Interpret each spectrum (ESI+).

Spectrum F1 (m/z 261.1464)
70.065=3 84.045=35 [C4H6NO+ (C7H15NO4 lost)] 85.065=5 [C5H9O+ (C6H12N2O4 lost)] 86.097=100 [C5H12N+ (C6H9NO5 lost)] 103.075=6 [C5H11O2+ (C6H10N2O3 lost)] 128.107=3 130.050=18 [C5H8NO3+ (C6H13NO2 lost)] 132.102=65 [C6H14NO2+ (C5H7NO3 lost)] 142.050=4 162.022=3 169.134=3 188.071=4 197.128=38 [C10H17N2O2+ (CH2O2 + H2O lost)] 198.113=17 [C10H16NO3+ (CH5NO2 lost)] 203.081=6 244.118=13 [C11H18NO5+ (NH3 lost)] 245.092=7 261.145=11 [precursor]
-> Tentatively gamma-Glutamylleucine, CC(C)CC(NC(=O)CCC(N)C(=O)O)C(=O)O or a related isomer (C11H20N2O5, [M+H]+). (p = 0.65). Retention 1.3 min.
Structure candidates for C11H20N2O5 [M+H]+, most likely first: gamma-Glutamylleucine, CC(C)CC(NC(=O)CCC(N)C(=O)O)C(=O)O 0.37 | gamma-Glu-Ile, CCC(C)C(NC(=O)CCC(N)C(=O)O)C(=O)O 0.11 | 2-[[(4S)-4-amino-4-carboxybutanoyl]amino]hexanoic acid, CCCCC(NC(=O)CCC(N)C(=O)O)C(=O)O 0.03 | none of these 0.49

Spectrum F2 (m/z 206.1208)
57.070=4 71.086=2 75.027=11 [C3H7S+ (C6H13NO2 lost)] 86.060=8 [C4H8NO+ (C5H12OS lost)] 90.037=4 99.081=5 [C6H11O+ (C3H9NOS lost)] 108.048=25 [C3H10NOS+ (C6H10O lost)] 131.049=10 140.071=2 142.123=100 [C8H16NO+ (CH4OS lost)] 143.126=4 146.060=3 147.081=2 158.081=4 175.087=18 188.072=3 188.110=2 206.120=5 [precursor]
-> Ion C9H20NO2S+, likely [M+H]+ of C9H19NO2S; structure open. (p = 0.77). Retention 1.9 min.

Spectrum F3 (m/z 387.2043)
70.065=6 76.040=16 81.070=7 [C6H9+] 91.054=10 [C7H7+] 95.086=11 [C7H11+] 99.080=6 [C6H11O+] 105.070=6 [C8H9+] 116.071=10 119.086=50 [C9H11+] 133.101=66 [C10H13+] 135.117=14 [C10H15+] 141.018=6 [C6H5O4+] 175.148=100 [C13H19+] 176.152=7 193.120=6 193.159=13 [C13H21O+ (C6H10O7 lost)] 194.081=8 211.130=38
-> Ion C19H31O8+, likely [M+H]+ of C19H30O8; structure open. (p = 0.80). Retention 1.9 min.

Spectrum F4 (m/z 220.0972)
75.027=31 83.049=21 [C5H7O+ (C7H7NO2 lost)] 84.045=78 [C4H6NO+ (C8H8O2 lost)] 90.055=9 [C3H8NO2+ (C9H6O lost)] 91.054=76 [C7H7+ (C5H7NO3 lost)] 100.076=15 [C5H10NO+ (C7H4O2 lost)] 102.055=47 [C4H8NO2+ (C8H6O lost)] 105.034=48 [C7H5O+ (C5H9NO2 lost)] 136.076=57 [C8H10NO+ (C4H4O2 lost)] 144.081=9 [C10H10N+ (C2H4O3 lost)] 154.086=32 [C8H12NO2+ (C4H2O lost)] 160.075=12 [C10H10NO+ (C2H4O2 lost)] 174.055=12 [C10H8NO2+ (C2H6O lost)] 174.091=56 [C11H12NO+ (CH2O2 lost)] 175.086=22 180.065=10 [C9H10NO3+ (C3H4 lost)] 192.066=90 [C10H10NO3+ (C2H4 lost)] 220.096=100 [precursor]
-> Ion formula C12H14NO3+; adduct and structure open. This scan alone may not settle the call. (p = 0.94). Retention 1.9 min.

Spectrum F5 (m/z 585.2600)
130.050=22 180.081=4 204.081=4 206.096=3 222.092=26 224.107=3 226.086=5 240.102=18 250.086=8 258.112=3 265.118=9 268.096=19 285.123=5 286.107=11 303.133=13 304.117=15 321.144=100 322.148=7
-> Fragments with one fitting formula: 130.050 C5H8NO3+. Formula candidates: C34H37N2O7+ (100% of fragment height). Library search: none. Retention 1.6 min.

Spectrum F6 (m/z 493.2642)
70.065=5 [C4H8N+] 86.097=40 [C5H12N+] 116.071=100 [C5H10NO2+] 117.074=2 130.050=3 229.065=2 229.118=2 229.155=85 [C11H21N2O3+] 230.158=4 265.119=1
-> Ion formula probably C24H37N4O7+. (p = 0.66). Retention 1.5 min.

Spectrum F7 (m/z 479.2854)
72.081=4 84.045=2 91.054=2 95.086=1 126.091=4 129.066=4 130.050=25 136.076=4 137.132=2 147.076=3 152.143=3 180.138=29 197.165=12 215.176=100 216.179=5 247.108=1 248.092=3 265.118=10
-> Fragments with one fitting formula: 130.050 C5H8NO3+. Formula candidates: C24H39N4O6+ (93% of fragment height). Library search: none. Retention 1.5 min.

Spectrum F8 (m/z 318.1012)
76.022=24 [C2H6NS+] 85.029=62 [C4H5O2+] 105.070=37 [C8H9+] 122.027=76 [C3H8NO2S+ (C10H12O4 lost)] 133.065=48 [C9H9O+ (C4H11NO5S lost)] 135.080=91 [C9H11O+ (C4H9NO5S lost)] 136.076=43 [C8H10NO+ (C5H10O5S lost)] 150.091=47 [C9H12NO+ (C4H8O5S lost)] 151.075=68 [C9H11O2+ (C4H9NO4S lost)] 161.060=38 [C10H9O2+ (C3H11NO4S lost)] 178.086=28 [C10H12NO2+ (C3H8O4S lost)] 179.070=73 [C10H11O3+ (C3H9NO3S lost)] 183.047=22 [C9H11O2S+ (C4H9NO4 lost)] 200.038=25 [C8H10NO3S+ (C5H10O3 lost)] 214.107=25 [C10H16NO4+ (C3H4O2S lost)] 236.074=30 [C12H14NO2S+ (CH6O4 lost)] 254.084=24 [C12H16NO3S+ (CH2O2 + H2O lost)] 318.100=100 [precursor]
-> Ion C13H20NO6S+, likely [M+H]+ of C13H19NO6S; structure open. (p = 0.74). Retention 1.7 min.

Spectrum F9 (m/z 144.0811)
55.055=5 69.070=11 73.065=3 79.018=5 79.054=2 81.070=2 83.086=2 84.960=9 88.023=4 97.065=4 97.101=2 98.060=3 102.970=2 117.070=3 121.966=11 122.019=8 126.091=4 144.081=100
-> Ion formula probably C10H10N+. Retention 1.8 min.

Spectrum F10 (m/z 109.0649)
53.039=2 55.055=1 56.965=1 65.039=2 67.055=19 [C5H7+ (C2H2O lost)] 77.999=3 79.054=17 [C6H7+ (CH2O lost)] 80.058=2 81.034=1 81.070=38 [C6H9+ (CO lost)] 86.007=7 87.004=64 90.948=1 91.054=12 [C7H7+ (H2O lost)] 94.041=13 [C6H6O+•] 96.009=8 107.049=9 109.065=100 [precursor]
-> Ion formula C7H9O+; adduct and structure open. (p = 1.00). Retention 1.9 min.

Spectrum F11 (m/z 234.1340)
72.045=5 [C3H6NO+ (C7H14O4 lost)] 85.065=5 [C5H9O+ (C5H11NO4 lost)] 87.044=4 88.039=8 [C3H6NO2+ (C7H14O3 lost)] 90.055=5 [C3H8NO2+ (C7H12O3 lost)] 95.049=3 103.075=4 104.071=100 [C4H10NO2+ (C6H10O3 lost)] 116.034=4 [C4H6NO3+ (C6H14O2 lost)] 124.076=6 [C7H10NO+ (C3H10O4 lost)] 130.050=7 [C5H8NO3+ (C5H12O2 lost)] 142.086=3 184.097=8 [C9H14NO3+ (CH6O2 lost)] 188.071=3 198.112=4 [C10H16NO3+ (2 H2O lost)] 202.107=9 [C9H16NO4+ (CH4O lost)] 216.123=13 [C10H18NO4+ (H2O lost)] 234.134=11 [precursor]
-> Tentatively Methyl pantothenate, COC(=O)CCNC(=O)C(O)C(C)(C)CO (C10H19NO5, [M+H]+). Class: Carboxylic acids and derivatives. (p = 0.65). Retention 1.5 min.
Structure candidates for C10H19NO5 [M+H]+, most likely first: Methyl pantothenate, COC(=O)CCNC(=O)C(O)C(C)(C)CO 0.65 | none of these 0.35

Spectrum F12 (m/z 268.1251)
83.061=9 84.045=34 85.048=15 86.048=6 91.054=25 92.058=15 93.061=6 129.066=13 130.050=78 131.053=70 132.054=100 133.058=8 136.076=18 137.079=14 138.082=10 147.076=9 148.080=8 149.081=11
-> Fragments with one fitting formula: 147.076 C5H11N2O3+, 130.050 C5H8NO3+, 129.066 C5H9N2O2+, 84.045 C4H6NO+, 83.061 C4H7N2+. Formula: undetermined. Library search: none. Retention 1.6 min.

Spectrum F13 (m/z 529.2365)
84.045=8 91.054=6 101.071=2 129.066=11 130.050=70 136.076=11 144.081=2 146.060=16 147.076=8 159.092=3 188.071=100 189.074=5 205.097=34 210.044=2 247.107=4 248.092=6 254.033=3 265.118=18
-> Fragments with one fitting formula: 147.076 C5H11N2O3+, 130.050 C5H8NO3+, 129.066 C5H9N2O2+, 91.054 C7H7+, 84.045 C4H6NO+. Formula candidates: C28H37N2O6S+ (100% of fragment height). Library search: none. Retention 1.4 min.

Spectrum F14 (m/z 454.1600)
83.060=1 84.045=4 [C4H6NO+] 91.054=3 101.071=1 129.066=6 [C5H9N2O2+] 130.050=41 [C5H8NO3+] 136.076=6 [C8H10NO+] 147.076=5 [C5H11N2O3+] 162.055=21 [C9H8NO2+] 190.050=100 191.053=4 247.107=2 248.092=3 265.118=10 [C13H17N2O4+ (C5H12NNaO3S lost)]
-> Ion formula probably C18H29N3NaO7S+. Another ion of the same compound would help confirm this. (p = 0.70). Retention 1.4 min.

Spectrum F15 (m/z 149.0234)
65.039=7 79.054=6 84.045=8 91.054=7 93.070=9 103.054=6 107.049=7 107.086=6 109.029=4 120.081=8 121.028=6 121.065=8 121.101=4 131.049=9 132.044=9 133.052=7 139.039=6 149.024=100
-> Precursor loses CO to 121.028. Fragments with one fitting formula: 109.029 C6H5O2+, 84.045 C4H6NO+. Formula: undetermined. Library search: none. Retention 1.9 min.

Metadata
Species: Homo sapiens
Mass spectrometer: Q Exactive
Study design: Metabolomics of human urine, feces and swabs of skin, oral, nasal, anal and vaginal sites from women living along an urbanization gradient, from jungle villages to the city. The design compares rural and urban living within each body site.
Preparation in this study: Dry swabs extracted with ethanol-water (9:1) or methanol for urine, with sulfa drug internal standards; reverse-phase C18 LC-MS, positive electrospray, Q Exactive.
This injection: extract: methanol; method: C18 positive ESI, Q Exactive; clinical group: healthy; material: urine
Dataset: Amerindians UrbanizationGradient
